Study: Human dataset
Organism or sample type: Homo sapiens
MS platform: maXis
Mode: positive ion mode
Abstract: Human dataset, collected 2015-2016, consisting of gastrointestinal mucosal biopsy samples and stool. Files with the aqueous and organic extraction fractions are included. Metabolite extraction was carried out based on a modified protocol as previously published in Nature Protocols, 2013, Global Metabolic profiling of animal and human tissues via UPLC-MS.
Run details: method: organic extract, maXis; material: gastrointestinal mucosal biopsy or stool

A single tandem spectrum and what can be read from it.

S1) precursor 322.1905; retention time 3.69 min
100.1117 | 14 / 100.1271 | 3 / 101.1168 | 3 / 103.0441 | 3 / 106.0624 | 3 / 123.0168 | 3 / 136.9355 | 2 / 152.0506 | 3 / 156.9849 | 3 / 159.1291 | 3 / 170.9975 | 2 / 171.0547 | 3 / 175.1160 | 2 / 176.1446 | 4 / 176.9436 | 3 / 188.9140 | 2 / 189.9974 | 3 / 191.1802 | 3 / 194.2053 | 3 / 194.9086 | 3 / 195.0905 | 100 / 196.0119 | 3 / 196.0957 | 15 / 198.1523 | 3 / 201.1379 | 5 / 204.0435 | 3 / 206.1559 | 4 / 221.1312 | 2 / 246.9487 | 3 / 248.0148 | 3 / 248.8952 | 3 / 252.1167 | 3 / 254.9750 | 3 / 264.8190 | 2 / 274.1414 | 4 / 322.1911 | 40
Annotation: Ion formula probably C20H24N3O+. (p = 0.56).
Peaks:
100.1117 = C6H14N+
195.0905 = C13H11N2+
201.1379 = C13H17N2+
322.1911 = C20H24N3O+ precursor
